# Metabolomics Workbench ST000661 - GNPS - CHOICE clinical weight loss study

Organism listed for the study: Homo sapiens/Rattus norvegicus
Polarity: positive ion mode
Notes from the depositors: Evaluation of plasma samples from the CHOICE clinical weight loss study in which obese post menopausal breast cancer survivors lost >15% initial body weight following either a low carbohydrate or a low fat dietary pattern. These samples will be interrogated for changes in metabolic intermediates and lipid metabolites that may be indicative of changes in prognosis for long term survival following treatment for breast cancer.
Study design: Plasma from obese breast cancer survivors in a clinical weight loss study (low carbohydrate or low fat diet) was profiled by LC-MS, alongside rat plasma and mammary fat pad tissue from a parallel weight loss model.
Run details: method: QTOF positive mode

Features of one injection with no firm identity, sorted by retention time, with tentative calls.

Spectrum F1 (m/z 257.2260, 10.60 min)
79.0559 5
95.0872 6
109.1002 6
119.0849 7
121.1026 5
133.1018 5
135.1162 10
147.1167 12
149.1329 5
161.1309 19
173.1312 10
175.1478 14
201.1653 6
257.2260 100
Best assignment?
The ion is C19H29+.

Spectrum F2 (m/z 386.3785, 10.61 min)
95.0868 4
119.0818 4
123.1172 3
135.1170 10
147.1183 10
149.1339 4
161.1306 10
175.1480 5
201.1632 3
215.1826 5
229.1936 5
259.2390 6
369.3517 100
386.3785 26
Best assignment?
The ion is C27H48N+. Likely class: Steroids and steroid derivatives. A better scan would help confirm this.
Peak assignments: 135.1170: C10H15+ | 175.1480: C13H19+ | 369.3517: C27H45+ (loss of NH3) | 386.3785: C27H48N+ precursor

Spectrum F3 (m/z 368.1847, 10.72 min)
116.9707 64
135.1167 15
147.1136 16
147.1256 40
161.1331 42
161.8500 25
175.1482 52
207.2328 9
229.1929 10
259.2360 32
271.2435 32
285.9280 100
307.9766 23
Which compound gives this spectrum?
Best ion formula, uncertain: C22H26NO4+. A better scan would help confirm this. Some main peaks are unassigned, so the spectrum may be mixed.

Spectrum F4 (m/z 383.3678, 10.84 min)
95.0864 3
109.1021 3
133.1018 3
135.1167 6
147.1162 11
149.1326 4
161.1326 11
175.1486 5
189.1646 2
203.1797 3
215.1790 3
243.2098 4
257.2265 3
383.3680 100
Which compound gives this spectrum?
The ion is C28H47+. Likely class: Steroids and steroid derivatives.
Peak assignments: 95.0864: C7H11+ | 109.1021: C8H13+ | 133.1018: C10H13+ | 135.1167: C10H15+ | 147.1162: C11H15+ | 149.1326: C11H17+ | 161.1326: C12H17+ | 175.1486: C13H19+ | 189.1646: C14H21+ (loss of C14H26) | 203.1797: C15H23+ (loss of C13H24) | 215.1790: C16H23+ (loss of C12H24) | 257.2265: C19H29+ (loss of C9H18) | 383.3680: C28H47+ precursor
Ranked candidates: Campesterol, CC(C)C(C)CCC(C)C1CCC2C3CC=C4CC(O)CCC4(C)C3CCC12C as [M+H-H2O]+, p=0.30 | 6alpha-hydroxycampestanol, CC(C)C(C)CCC(C)C1CCC2C3CC(O)C4CC(O)CCC4(C)C3CCC12C as [M+H-2H2O]+, p=0.04 | none of these, p=0.66

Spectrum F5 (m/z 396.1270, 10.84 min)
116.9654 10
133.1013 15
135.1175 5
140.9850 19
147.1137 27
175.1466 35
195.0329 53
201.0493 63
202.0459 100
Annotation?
Small ions: 135.1175 C10H15+, 133.1013 C10H13+. Formula: undetermined. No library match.

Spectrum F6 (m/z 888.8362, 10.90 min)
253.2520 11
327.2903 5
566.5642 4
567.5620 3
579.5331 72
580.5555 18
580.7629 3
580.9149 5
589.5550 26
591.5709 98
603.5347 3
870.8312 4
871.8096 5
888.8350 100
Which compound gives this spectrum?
Best ion formula, uncertain: C57H110NO5+.
Peak assignments: 253.2520: C17H33O+ | 327.2903: C20H39O3+ | 579.5331: C37H71O4+ | 589.5550: C39H73O3+ | 591.5709: C39H75O3+ | 870.8312: C57H108NO4+ (loss of H2O) | 871.8096: C57H107O5+ (loss of NH3) | 888.8350: C57H110NO5+ precursor

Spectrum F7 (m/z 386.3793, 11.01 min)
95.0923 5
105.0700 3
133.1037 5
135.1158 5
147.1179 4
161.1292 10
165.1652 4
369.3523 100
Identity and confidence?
Losses from the precursor: NH3 to 369.3523. Candidate ion formulas, none certain: C27H48N+ (score 0.45, explains 35%). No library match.

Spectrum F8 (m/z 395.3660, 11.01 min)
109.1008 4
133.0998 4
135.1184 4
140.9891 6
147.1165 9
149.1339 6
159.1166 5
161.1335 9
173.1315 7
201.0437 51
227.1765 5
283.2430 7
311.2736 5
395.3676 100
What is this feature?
Best ion formula, uncertain: C29H47+. A better scan would help confirm this.

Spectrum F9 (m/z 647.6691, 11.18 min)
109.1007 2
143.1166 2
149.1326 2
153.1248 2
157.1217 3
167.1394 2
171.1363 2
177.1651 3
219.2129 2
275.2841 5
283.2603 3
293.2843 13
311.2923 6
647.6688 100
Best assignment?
Best ion formula, uncertain: C44H87O2+.

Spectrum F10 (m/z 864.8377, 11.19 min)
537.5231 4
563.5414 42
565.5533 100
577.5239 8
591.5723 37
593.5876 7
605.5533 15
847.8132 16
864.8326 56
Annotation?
Losses from the precursor: NH3 to 847.8132. Formula: undetermined. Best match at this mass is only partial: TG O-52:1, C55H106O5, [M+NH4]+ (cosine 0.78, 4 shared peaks).

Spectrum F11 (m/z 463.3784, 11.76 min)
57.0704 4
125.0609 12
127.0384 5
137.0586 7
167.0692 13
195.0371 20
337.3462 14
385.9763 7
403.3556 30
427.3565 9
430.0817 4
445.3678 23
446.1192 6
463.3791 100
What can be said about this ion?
Likely formula C29H50O4 ([M+H]+, ion C29H51O4+). A better scan would help confirm this.
Peak assignments: 57.0704: C4H9+ | 127.0384: C6H7O3+ | 337.3462: C23H45O+ (loss of C6H6O3) | 403.3556: C27H47O2+ (loss of C2H4O2) | 427.3565: C29H47O2+ (loss of 2 H2O) | 445.3678: C29H49O3+ (loss of H2O) | 463.3791: C29H51O4+ precursor
Ranked candidates for C29H50O4 [M+H]+: CC(=O)C12OC(C)(CCCC(C)CCCC(C)CCCC(C)C)CCC1(O)C(=O)C(C)=C2C, p=0.14 | CCCCCCCCCCCCCCCCCCCCCCC(=O)Cc1cc(O)cc(=O)o1 (in silico), p=0.07 | Alpha-Tocospiro A, CC(=O)C1(O)C(C)=C(C)C(=O)C12CCC(C)(CCCC(C)CCCC(C)CCCC(C)C)O2, p=0.05 | none of these, p=0.74

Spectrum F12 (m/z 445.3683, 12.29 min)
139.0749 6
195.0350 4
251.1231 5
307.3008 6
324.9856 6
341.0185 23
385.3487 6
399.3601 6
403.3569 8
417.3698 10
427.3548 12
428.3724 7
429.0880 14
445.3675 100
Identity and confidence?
Reads as siloxane background ion.

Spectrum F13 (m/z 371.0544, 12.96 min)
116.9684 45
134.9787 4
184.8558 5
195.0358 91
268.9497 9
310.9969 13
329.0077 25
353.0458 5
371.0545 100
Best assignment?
Reads as metal adduct ion.

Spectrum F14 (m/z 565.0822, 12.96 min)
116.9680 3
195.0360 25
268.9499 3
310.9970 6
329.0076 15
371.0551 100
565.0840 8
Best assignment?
Candidate ion formulas, none certain: C27H22N2O8PS+ (score 0.08, explains 100%). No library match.

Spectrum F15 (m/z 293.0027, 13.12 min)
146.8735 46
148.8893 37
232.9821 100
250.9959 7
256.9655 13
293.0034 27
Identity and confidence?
Reads as inorganic or metal-containing ion.

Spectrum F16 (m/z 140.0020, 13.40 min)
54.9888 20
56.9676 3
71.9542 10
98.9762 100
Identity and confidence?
Reads as inorganic or metal-containing ion.

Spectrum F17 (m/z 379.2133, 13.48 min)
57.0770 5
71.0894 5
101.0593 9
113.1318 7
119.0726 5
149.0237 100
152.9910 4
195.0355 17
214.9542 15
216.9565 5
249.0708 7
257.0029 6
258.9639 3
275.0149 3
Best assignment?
Best ion formula, uncertain: C21H31O6+. Likely class: Benzene and substituted derivatives.
Peak assignments: 101.0593: C5H9O2+ | 113.1318: C8H17+ | 149.0237: C8H5O3+
